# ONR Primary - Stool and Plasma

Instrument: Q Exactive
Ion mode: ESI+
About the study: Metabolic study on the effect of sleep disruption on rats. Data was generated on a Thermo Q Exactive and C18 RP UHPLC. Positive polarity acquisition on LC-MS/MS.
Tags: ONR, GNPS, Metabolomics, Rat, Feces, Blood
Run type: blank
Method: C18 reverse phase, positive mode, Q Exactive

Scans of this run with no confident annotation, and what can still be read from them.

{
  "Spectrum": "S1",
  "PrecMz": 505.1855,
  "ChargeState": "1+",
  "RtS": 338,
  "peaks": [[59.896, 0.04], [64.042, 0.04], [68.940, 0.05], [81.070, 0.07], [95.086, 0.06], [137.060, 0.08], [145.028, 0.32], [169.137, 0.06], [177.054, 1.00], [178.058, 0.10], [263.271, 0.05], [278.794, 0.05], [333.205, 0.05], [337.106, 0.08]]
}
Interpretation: Small ions: 137.060 C8H9O2+, 95.086 C7H11+, 81.070 C6H9+.

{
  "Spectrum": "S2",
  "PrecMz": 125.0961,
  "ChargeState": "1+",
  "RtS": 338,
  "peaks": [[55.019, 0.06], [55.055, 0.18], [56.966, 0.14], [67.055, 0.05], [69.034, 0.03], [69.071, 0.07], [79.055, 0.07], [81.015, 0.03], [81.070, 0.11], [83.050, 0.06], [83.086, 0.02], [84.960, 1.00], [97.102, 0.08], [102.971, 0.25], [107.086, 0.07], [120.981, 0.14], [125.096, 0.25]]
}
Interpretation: C8H13O+; most likely C8H12O as [M+H]+. No structure assigned. Some main peaks are unassigned, so the spectrum may be mixed.

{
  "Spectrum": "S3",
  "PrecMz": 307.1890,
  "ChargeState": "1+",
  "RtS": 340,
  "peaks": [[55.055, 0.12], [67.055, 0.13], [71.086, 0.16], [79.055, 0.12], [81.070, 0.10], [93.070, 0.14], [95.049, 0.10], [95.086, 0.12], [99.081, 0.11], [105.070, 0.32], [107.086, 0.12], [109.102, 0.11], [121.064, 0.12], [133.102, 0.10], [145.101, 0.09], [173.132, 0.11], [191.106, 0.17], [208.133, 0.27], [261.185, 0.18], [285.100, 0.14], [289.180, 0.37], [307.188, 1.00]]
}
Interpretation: Mass differences fit H2O to 289.180, CH2O2 to 261.185. Small ions: 173.132 C13H17+, 145.101 C11H13+, 133.102 C10H13+, 109.102 C8H13+, 107.086 C8H11+, 105.070 C8H9+, 99.081 C6H11O+, 95.086 C7H11+, 95.049 C6H7O+, 93.070 C7H9+, 81.070 C6H9+, 79.055 C6H7+, 71.086 C5H11+, 67.055 C5H7+.

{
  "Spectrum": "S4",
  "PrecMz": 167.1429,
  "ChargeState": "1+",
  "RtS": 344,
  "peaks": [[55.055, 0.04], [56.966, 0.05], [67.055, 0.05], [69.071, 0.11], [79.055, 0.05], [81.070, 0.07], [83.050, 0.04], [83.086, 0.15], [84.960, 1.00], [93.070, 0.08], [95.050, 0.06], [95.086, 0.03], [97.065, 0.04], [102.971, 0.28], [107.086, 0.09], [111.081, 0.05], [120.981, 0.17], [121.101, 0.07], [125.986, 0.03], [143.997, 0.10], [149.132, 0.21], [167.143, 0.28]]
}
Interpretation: The ion is C11H19O+. Some main peaks are unassigned, so the spectrum may be mixed.

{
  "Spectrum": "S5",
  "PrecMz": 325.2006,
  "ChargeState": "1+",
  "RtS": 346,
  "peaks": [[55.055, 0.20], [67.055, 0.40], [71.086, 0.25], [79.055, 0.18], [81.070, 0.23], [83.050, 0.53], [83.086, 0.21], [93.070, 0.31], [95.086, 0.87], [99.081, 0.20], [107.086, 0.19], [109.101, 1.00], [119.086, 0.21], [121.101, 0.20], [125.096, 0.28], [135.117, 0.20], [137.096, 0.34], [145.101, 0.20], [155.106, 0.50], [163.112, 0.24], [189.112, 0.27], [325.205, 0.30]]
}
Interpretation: Tentative composition C18H29O5+.
Annotated peaks: m/z 55.055 C4H7+; m/z 67.055 C5H7+; m/z 71.086 C5H11+; m/z 79.055 C6H7+; m/z 81.070 C6H9+; m/z 83.050 C5H7O+; m/z 83.086 C6H11+; m/z 93.070 C7H9+; m/z 95.086 C7H11+; m/z 99.081 C6H11O+; m/z 107.086 C8H11+; m/z 109.101 C8H13+; m/z 119.086 C9H11+; m/z 121.101 C9H13+; m/z 125.096 C8H13O+; m/z 135.117 C10H15+; m/z 137.096 C9H13O+; m/z 145.101 C11H13+; m/z 155.106 C9H15O2+; m/z 163.112 C11H15O+; m/z 189.112 C9H17O4+; m/z 325.205 C18H29O5+ (precursor)

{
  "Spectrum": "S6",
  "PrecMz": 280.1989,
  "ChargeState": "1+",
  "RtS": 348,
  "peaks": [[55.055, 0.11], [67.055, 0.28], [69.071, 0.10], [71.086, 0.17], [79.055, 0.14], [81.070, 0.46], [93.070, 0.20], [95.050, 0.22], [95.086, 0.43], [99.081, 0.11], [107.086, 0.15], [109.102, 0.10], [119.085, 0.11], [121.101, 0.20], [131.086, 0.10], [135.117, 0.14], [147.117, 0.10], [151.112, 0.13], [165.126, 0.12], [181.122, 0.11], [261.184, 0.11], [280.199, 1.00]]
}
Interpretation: Small ions: 109.102 C8H13+, 99.081 C6H11O+, 95.086 C7H11+, 81.070 C6H9+, 79.055 C6H7+, 71.086 C5H11+.

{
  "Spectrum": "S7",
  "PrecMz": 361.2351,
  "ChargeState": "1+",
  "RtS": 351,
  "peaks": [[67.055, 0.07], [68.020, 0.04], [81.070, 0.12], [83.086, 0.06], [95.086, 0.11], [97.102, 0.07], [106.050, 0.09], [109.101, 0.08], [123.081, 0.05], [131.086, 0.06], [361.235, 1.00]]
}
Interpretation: Tentative composition C20H34NaO4+. This ion alone may not settle the call.
Annotated peaks: m/z 67.055 C5H7+; m/z 81.070 C6H9+; m/z 83.086 C6H11+; m/z 95.086 C7H11+; m/z 97.102 C7H13+; m/z 109.101 C8H13+; m/z 123.081 C8H11O+; m/z 131.086 C10H11+; m/z 361.235 C20H34NaO4+ (precursor)

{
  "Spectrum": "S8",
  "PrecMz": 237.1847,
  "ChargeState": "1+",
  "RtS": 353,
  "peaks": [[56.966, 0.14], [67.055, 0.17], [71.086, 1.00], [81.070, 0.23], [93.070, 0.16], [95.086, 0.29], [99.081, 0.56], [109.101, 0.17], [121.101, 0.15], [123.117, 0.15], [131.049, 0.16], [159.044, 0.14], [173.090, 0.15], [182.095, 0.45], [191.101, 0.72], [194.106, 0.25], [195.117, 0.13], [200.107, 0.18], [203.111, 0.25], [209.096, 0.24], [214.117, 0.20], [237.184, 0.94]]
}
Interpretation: The ion is C15H25O2+.

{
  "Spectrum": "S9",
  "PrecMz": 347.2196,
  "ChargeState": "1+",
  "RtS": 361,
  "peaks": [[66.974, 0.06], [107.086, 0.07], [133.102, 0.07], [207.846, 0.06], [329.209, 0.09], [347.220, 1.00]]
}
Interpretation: Tentative composition C19H32NaO4+.
Annotated peaks: m/z 107.086 C8H11+; m/z 133.102 C10H13+; m/z 329.209 C19H30NaO3+ (loss of H2O); m/z 347.220 C19H32NaO4+ (precursor)

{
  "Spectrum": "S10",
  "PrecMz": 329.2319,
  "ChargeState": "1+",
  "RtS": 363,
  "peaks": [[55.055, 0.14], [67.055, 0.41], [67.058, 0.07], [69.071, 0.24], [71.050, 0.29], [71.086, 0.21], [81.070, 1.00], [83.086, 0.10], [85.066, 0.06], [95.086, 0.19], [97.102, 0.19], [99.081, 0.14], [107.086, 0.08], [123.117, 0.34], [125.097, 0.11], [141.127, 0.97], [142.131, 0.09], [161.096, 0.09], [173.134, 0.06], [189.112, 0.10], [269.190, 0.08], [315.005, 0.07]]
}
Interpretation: C18H33O5+; most likely C18H32O5 as [M+H]+. No structure assigned.
Annotated peaks: m/z 55.055 C4H7+; m/z 67.055 C5H7+; m/z 69.071 C5H9+; m/z 71.050 C4H7O+; m/z 71.086 C5H11+; m/z 81.070 C6H9+; m/z 83.086 C6H11+; m/z 85.066 C5H9O+; m/z 95.086 C7H11+; m/z 97.102 C7H13+; m/z 99.081 C6H11O+; m/z 107.086 C8H11+; m/z 123.117 C9H15+; m/z 125.097 C8H13O+; m/z 141.127 C9H17O+; m/z 161.096 C11H13O+; m/z 189.112 C9H17O4+

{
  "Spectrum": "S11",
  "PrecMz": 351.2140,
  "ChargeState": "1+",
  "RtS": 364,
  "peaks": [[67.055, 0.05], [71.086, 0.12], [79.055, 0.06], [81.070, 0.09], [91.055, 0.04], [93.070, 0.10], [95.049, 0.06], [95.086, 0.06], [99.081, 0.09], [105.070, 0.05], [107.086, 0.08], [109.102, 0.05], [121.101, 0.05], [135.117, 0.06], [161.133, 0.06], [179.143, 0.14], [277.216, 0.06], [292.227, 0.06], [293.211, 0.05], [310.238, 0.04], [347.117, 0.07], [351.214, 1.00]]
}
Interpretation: Tentative composition C18H32NaO5+.
Annotated peaks: m/z 67.055 C5H7+; m/z 71.086 C5H11+; m/z 79.055 C6H7+; m/z 81.070 C6H9+; m/z 91.055 C7H7+; m/z 93.070 C7H9+; m/z 95.049 C6H7O+; m/z 95.086 C7H11+; m/z 99.081 C6H11O+; m/z 105.070 C8H9+; m/z 107.086 C8H11+; m/z 109.102 C8H13+; m/z 121.101 C9H13+; m/z 135.117 C10H15+; m/z 161.133 C12H17+; m/z 179.143 C12H19O+; m/z 277.216 C18H29O2+ (loss of H3NaO3); m/z 293.211 C18H29O3+ (loss of H3NaO2); m/z 351.214 C18H32NaO5+ (precursor)

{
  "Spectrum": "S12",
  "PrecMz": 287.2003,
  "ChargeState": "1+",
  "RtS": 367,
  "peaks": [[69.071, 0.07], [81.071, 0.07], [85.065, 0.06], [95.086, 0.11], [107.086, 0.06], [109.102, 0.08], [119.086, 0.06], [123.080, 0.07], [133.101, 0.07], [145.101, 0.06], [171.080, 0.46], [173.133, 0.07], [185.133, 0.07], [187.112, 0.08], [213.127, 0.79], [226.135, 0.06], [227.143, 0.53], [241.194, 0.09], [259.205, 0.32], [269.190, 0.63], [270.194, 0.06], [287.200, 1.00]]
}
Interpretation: C19H27O2+; most likely C19H26O2 as [M+H]+. No structure assigned.
Structure candidates for C19H26O2 [M+H]+, most likely first: 19-Nor-4-hydroxyabieta-8,11,13-trien-7-one, CC(C)c1ccc2c(c1)C(=O)CC1C(C)(O)CCCC21C, p=0.16; other, p=0.84
Annotated peaks: m/z 69.071 C5H9+; m/z 81.071 C6H9+; m/z 85.065 C5H9O+; m/z 95.086 C7H11+; m/z 107.086 C8H11+; m/z 109.102 C8H13+; m/z 119.086 C9H11+; m/z 123.080 C8H11O+; m/z 133.101 C10H13+; m/z 145.101 C11H13+; m/z 171.080 C12H11O+; m/z 173.133 C13H17+; m/z 185.133 C14H17+; m/z 187.112 C13H15O+; m/z 213.127 C15H17O+ (loss of C4H10O); m/z 227.143 C16H19O+ (loss of C3H8O); m/z 269.190 C19H25O+ (loss of H2O); m/z 287.200 C19H27O2+ (precursor)

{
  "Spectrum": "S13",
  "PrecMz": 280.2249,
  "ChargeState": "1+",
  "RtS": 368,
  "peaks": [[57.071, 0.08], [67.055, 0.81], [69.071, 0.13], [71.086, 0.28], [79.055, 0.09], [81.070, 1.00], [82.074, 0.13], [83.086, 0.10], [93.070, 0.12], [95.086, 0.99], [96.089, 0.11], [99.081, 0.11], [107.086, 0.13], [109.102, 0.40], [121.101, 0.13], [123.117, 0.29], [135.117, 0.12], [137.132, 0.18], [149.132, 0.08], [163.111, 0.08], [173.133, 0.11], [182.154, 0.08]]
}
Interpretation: Small ions: 99.081 C6H11O+, 83.086 C6H11+, 71.086 C5H11+.

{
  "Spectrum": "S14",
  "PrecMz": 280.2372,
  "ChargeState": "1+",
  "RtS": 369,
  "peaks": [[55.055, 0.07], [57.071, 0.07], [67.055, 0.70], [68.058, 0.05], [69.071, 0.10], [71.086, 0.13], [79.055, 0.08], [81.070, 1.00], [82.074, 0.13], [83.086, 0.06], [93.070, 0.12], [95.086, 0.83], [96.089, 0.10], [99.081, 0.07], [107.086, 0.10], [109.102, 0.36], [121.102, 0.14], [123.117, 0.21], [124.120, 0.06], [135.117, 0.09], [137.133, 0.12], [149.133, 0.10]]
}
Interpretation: Small ions: 149.133 C11H17+, 137.133 C10H17+, 135.117 C10H15+, 123.117 C9H15+, 121.102 C9H13+, 109.102 C8H13+, 107.086 C8H11+, 99.081 C6H11O+, 95.086 C7H11+, 93.070 C7H9+, 83.086 C6H11+, 81.070 C6H9+, 79.055 C6H7+.

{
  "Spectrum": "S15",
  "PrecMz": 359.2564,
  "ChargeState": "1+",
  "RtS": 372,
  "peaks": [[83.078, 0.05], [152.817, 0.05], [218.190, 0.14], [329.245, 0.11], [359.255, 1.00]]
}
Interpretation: Tentative composition C21H36NaO3+. This ion alone may not settle the call.

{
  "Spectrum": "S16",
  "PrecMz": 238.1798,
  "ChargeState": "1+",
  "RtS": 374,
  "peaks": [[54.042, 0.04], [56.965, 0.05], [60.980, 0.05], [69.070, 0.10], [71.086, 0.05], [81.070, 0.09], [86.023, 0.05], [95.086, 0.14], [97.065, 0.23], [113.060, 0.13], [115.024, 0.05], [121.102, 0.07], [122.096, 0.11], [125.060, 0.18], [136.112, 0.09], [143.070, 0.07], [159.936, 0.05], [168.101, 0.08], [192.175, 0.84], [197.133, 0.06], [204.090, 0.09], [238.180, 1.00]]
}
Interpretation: C14H24NO2+; most likely C14H23NO2 as [M+H]+. No structure assigned.
Annotated peaks: m/z 69.070 C5H9+; m/z 71.086 C5H11+; m/z 81.070 C6H9+; m/z 95.086 C7H11+; m/z 97.065 C6H9O+; m/z 113.060 C6H9O2+; m/z 121.102 C9H13+; m/z 122.096 C8H12N+; m/z 125.060 C7H9O2+; m/z 136.112 C9H14N+; m/z 168.101 C9H14NO2+ (loss of C5H10); m/z 192.175 C13H22N+ (loss of CH2O2); m/z 238.180 C14H24NO2+ (precursor)

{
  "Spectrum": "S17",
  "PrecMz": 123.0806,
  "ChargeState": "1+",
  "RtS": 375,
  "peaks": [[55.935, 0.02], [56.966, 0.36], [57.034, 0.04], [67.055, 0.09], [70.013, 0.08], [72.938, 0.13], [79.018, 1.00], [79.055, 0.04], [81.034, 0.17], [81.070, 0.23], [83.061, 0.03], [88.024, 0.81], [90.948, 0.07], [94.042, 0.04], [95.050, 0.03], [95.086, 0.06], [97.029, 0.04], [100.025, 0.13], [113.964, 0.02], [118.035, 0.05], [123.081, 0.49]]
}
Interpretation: C8H11O+; most likely C8H10O as [M+H]+. No structure assigned.

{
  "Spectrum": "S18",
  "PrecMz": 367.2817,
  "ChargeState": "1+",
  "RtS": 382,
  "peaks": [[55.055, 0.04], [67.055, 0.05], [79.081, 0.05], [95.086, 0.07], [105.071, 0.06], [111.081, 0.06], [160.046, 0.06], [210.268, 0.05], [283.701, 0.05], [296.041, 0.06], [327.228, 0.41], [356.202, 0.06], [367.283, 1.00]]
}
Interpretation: Small ions: 111.081 C7H11O+, 105.071 C8H9+, 95.086 C7H11+, 67.055 C5H7+.

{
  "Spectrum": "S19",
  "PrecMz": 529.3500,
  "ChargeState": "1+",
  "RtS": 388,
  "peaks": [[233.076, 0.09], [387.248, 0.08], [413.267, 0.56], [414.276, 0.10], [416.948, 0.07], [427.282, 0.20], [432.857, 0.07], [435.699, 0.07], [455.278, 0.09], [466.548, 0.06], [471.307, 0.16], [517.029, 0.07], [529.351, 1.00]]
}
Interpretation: Tentative composition C30H50NaO6+.
Structure candidates for C30H50O6 [M+Na]+, most likely first: CCCCCC(=O)OC1CCC2(C)C(C1)CC(O)C1C2CC(O)C2(C)C(C(C)CCC(=O)O)CCC12, p=0.13; other, p=0.87
Annotated peaks: m/z 413.267 C24H38NaO4+; m/z 414.276 C24H39NaO4+•; m/z 427.282 C25H40NaO4+; m/z 455.278 C26H40NaO5+ (loss of C4H10O); m/z 471.307 C27H44NaO5+ (loss of C3H6O); m/z 529.351 C30H50NaO6+ (precursor)

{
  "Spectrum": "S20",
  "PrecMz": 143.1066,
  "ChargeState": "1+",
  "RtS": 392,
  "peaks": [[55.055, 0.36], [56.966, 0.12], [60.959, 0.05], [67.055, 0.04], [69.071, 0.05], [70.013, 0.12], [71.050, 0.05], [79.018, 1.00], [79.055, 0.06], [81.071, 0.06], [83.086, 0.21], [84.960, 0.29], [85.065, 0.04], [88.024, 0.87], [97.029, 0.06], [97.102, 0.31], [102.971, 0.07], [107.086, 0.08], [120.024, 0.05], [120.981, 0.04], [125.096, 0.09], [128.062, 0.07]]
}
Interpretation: C8H15O2+; most likely C8H14O2 as [M+H]+. No structure assigned. Some main peaks are unassigned, so the spectrum may be mixed.

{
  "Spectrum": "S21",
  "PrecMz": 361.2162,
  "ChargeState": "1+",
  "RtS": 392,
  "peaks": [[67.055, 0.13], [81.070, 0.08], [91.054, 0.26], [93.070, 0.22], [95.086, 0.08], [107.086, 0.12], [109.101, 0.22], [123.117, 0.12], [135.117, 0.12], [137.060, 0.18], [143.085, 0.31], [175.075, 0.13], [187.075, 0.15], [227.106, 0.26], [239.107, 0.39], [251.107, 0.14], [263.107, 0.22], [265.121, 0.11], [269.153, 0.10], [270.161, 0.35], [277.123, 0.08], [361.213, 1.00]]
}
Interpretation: Candidate ion formulas, none certain: C25H29O2+ (score 0.75, explains 81%). Assuming C25H29O2+: fragments: 277.123 C19H17O2+, 263.107 C18H15O2+, 251.107 C17H15O2+, 239.107 C16H15O2+, 227.106 C15H15O2+, 187.075 C12H11O2+, 175.075 C11H11O2+, 143.085 C11H11+, 137.060 C8H9O2+, 135.117 C10H15+, 123.117 C9H15+, 109.101 C8H13+, 107.086 C8H11+, 95.086 C7H11+, 93.070 C7H9+, 91.054 C7H7+, 81.070 C6H9+, 67.055 C5H7+.

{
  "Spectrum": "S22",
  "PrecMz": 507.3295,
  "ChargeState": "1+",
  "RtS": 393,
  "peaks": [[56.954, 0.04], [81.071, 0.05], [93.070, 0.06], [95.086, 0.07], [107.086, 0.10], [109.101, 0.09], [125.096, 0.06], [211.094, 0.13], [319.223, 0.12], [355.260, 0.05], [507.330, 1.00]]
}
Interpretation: Tentative composition C27H48NaO7+. This ion alone may not settle the call.
Annotated peaks: m/z 81.071 C6H9+; m/z 93.070 C7H9+; m/z 95.086 C7H11+; m/z 107.086 C8H11+; m/z 109.101 C8H13+; m/z 125.096 C8H13O+; m/z 211.094 C9H16NaO4+; m/z 507.330 C27H48NaO7+ (precursor)
